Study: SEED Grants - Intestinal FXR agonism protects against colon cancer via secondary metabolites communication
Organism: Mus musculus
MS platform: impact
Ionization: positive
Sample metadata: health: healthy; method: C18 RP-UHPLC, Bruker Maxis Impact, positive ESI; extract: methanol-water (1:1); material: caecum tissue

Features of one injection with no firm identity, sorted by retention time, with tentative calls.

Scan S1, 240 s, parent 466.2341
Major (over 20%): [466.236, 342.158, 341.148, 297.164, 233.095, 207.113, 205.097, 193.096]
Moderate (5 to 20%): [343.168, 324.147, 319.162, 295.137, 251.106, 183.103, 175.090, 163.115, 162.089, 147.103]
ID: Tentative composition C26H32N3O5+. This scan alone may not settle the call.

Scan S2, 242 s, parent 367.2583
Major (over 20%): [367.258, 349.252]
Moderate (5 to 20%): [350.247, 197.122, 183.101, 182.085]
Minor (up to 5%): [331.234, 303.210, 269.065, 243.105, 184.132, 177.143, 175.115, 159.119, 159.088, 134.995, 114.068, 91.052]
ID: The ion is C20H35N2O4+. This scan alone may not settle the call.

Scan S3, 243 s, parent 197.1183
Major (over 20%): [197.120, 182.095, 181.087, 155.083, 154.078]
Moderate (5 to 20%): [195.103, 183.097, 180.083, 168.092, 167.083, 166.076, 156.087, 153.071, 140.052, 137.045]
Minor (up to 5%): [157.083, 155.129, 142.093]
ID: Losses from the precursor: CH5N to 166.076.

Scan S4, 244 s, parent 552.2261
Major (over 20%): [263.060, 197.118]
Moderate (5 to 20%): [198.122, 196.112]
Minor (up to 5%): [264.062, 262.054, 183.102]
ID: Tentative composition C23H38NO14+. This scan alone may not settle the call.

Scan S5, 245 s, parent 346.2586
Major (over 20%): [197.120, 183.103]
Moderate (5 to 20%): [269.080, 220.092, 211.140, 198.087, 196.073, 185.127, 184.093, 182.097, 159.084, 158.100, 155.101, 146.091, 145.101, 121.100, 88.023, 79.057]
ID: Tentative composition C18H36NO5+. This scan alone may not settle the call.

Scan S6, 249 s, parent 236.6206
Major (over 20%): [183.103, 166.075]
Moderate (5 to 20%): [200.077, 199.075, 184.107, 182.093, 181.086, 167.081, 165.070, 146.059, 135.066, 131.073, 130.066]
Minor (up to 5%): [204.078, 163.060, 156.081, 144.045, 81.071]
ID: Not annotated.

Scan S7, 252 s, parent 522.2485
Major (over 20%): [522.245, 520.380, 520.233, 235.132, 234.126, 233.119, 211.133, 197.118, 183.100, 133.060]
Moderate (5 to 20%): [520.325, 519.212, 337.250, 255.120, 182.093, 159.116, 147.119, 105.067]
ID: Assigned ions: 234.126 C17H16N+, 211.133 C12H19O3+, 159.116 C12H15+. Tentative composition C30H36NO7+.

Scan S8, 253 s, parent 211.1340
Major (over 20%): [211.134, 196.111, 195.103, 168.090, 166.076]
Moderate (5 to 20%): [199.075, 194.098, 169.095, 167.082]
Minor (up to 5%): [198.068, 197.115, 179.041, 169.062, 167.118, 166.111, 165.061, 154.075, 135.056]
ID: Losses from the precursor: C2H7N to 166.076.
